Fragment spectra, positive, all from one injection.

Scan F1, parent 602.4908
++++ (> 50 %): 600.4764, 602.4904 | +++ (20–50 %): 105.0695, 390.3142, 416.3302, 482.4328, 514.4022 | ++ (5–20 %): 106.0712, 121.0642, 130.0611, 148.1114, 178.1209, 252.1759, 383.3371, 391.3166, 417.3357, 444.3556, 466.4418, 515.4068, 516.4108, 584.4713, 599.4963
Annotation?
Small ions: 148.1114 C10H14N+, 105.0695 C8H9+. Formula: undetermined. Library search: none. Observed at 8.7 min.

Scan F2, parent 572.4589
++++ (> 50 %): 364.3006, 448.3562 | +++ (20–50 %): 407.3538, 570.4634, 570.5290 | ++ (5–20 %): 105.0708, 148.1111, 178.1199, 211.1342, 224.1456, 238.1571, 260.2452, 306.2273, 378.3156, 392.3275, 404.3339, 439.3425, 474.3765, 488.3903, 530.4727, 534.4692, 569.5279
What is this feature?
Small ions: 105.0708 C8H9+. Formula: undetermined. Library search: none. Observed at 8.7 min.

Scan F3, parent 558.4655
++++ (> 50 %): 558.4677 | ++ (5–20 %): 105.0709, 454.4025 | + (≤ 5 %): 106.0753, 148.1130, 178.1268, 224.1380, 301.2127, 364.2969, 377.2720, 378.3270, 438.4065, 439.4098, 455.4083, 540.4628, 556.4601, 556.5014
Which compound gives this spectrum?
Small ions: 148.1130 C10H14N+, 105.0709 C8H9+. Formula: undetermined. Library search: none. Observed at 8.8 min.

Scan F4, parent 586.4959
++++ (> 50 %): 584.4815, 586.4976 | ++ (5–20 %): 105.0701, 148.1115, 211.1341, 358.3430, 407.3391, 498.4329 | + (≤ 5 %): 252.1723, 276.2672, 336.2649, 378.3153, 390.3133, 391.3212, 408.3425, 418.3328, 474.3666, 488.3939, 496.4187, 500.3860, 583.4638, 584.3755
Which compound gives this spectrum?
Small ions: 148.1115 C10H14N+, 105.0701 C8H9+. Candidate ion formulas, none certain: C34H69NO4P+ 0.13. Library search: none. Observed at 8.9 min.

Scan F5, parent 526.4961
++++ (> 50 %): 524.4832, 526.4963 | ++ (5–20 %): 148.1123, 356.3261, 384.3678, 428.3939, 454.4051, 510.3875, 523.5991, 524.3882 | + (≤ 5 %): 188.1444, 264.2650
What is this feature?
Candidate ion formulas, none certain: C36H64NO+ 0.54. If right, neutral C36H63NO, [M+H]+. If C36H64NO+: peaks explained: 454.4051 C31H52NO+, 188.1444 C13H18N+, 148.1123 C10H14N+. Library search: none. Observed at 8.9 min.

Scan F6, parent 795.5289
++++ (> 50 %): 209.0118 [C6H9O6S+], 239.2373 [C16H31O+], 313.2734 [C19H37O3+], 331.2848 [C19H39O4+] | +++ (20–50 %): 109.0283 [C6H5O2+], 191.0012 [C6H7O5S+], 332.2857, 465.2491 [C22H41O8S+], 777.5164 [C41H77O11S+ (loss of H2O)], 793.5598 | ++ (5–20 %): 109.1000, 127.0372, 151.1489 [C11H19+], 210.0118, 221.2288, 240.2423, 257.2466 [C16H33O2+], 314.2762, 359.3165 [C21H43O4+], 466.2464, 467.2493 [C21H39O11+], 704.4822
Best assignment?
C41H79O12S+; most likely C41H78O12S as [M+H]+. No structure assigned. Likely class: Glycerolipids. Observed at 8.9 min.

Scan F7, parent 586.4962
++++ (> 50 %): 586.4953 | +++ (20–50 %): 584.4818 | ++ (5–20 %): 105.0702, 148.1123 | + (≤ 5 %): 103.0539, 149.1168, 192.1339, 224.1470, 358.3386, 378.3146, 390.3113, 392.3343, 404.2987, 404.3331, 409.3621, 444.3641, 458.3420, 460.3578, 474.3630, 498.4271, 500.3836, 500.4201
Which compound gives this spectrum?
Small ions: 148.1123 C10H14N+, 105.0702 C8H9+, 103.0539 C8H7+. Formula: undetermined. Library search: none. Observed at 8.9 min.

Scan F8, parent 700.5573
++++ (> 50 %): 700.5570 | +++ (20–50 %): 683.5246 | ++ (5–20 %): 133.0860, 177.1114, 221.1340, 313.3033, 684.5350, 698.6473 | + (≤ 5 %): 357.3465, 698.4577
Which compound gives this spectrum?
Composition C36H78NO11+; not identified further. This scan alone may not settle the call. Observed at 8.9 min.

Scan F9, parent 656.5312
++++ (> 50 %): 656.5328 [precursor] | +++ (20–50 %): 639.5032 [C34H71O10+ (loss of NH3)] | ++ (5–20 %): 177.1125, 313.3105 [C20H41O2+], 415.2493, 526.5037, 640.5085, 641.5092, 653.5405 | + (≤ 5 %): 585.4922
Identity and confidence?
C34H74NO10+; most likely C34H70O10 as [M+NH4]+. No structure assigned. Observed at 9.0 min.
Structure candidates for C34H70O10 [M+NH4]+, most likely first: CCCCCCCCCCCCCCCCOCCOCCOCCOCCOCCOCCOCCOCCOCCO 0.51 | not listed 0.49

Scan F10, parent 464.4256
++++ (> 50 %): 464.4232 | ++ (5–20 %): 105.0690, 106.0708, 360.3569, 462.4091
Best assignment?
Tentative composition C33H54N+. Observed at 9.0 min.

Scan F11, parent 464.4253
++++ (> 50 %): 464.4240 [precursor] | ++ (5–20 %): 105.0693 [C8H9+] | + (≤ 5 %): 103.0544 [C8H7+], 358.3493, 360.3617 [C25H46N+], 361.3650, 376.1685, 462.4056
What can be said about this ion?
Tentative composition C33H54N+. Observed at 9.0 min.
Structure candidates for C33H53N [M+H]+, most likely first: 15-methyl-N,N-bis(2-phenylethyl)hexadecan-1-amine, CC(C)CCCCCCCCCCCCCCN(CCc1ccccc1)CCc1ccccc1 0.11 | not listed 0.89

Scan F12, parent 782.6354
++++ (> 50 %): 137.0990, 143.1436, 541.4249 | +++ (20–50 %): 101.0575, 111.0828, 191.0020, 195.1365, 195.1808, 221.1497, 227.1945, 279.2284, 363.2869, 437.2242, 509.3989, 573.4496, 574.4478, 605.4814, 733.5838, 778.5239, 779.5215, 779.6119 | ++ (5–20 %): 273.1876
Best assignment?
Small ions: 143.1436 C9H19O+. Formula: undetermined. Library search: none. Observed at 9.1 min.

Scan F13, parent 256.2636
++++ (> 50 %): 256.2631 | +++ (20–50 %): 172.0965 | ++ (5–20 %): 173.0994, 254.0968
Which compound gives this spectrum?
Tentative composition C16H34NO+. Observed at 9.1 min.

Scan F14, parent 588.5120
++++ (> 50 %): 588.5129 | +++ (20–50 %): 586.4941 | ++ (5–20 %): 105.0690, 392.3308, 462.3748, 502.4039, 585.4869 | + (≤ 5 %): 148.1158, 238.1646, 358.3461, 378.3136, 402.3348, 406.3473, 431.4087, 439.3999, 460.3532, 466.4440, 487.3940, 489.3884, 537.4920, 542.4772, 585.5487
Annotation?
Candidate ion formulas, none certain: C41H66NO+ 0.25. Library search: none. Observed at 9.2 min.

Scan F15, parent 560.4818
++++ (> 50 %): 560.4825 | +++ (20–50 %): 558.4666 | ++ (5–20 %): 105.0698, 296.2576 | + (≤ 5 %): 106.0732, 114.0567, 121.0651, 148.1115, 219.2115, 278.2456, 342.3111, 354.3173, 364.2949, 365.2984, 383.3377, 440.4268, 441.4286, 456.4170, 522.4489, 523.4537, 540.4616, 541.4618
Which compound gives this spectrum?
Small ions: 148.1115 C10H14N+, 121.0651 C8H9O+, 105.0698 C8H9+. Formula: undetermined. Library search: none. Observed at 9.2 min.

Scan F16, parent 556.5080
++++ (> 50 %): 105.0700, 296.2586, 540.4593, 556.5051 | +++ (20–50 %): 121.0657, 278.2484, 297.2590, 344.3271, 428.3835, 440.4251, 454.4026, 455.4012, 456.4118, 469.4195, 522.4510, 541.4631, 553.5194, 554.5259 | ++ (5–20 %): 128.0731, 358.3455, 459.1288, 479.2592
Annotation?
Small ions: 121.0657 C8H9O+, 105.0700 C8H9+. Formula: undetermined. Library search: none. Observed at 9.2 min.

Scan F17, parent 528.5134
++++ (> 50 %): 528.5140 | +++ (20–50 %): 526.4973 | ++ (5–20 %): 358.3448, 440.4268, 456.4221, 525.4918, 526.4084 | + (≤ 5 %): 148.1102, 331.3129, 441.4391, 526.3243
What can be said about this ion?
Candidate ion formulas, none certain: C36H66NO+ 0.73. If right, neutral C36H65NO, [M+H]+. If C36H66NO+: peaks explained: 456.4221 C31H54NO+, 440.4268 C31H54N+, 358.3448 C25H44N+. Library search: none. Observed at 9.3 min.

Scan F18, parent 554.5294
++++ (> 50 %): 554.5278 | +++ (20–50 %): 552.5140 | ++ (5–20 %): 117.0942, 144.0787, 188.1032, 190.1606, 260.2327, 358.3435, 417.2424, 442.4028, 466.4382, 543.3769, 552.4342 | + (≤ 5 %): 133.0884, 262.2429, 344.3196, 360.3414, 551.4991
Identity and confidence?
Candidate ion formulas, none certain: C38H68NO+ 0.29. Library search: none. Observed at 9.6 min.

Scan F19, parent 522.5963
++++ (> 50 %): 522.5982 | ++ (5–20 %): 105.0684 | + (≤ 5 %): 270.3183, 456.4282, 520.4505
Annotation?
Composition C36H76N+; not identified further. This scan alone may not settle the call. Observed at 9.7 min.

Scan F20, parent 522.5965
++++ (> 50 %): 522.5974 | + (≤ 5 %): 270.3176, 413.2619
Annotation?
Composition C36H76N+; not identified further. This scan alone may not settle the call. Observed at 9.7 min.

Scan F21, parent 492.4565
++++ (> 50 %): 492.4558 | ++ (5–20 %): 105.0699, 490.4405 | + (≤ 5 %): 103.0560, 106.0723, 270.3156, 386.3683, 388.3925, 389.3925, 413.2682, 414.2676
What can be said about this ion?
Tentative composition C35H58N+. Observed at 9.8 min.

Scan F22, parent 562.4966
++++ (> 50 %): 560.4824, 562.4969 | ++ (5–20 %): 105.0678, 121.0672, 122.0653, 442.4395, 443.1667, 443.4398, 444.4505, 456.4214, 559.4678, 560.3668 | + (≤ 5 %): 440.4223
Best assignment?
Candidate ion formulas, none certain: C32H69NO4P+ 0.14. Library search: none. Observed at 9.8 min.

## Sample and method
Sample origin: Cyanobacteria
Mass spectrometer: maXis
Study: Cyanobacteria Plate 32 33 34
Repository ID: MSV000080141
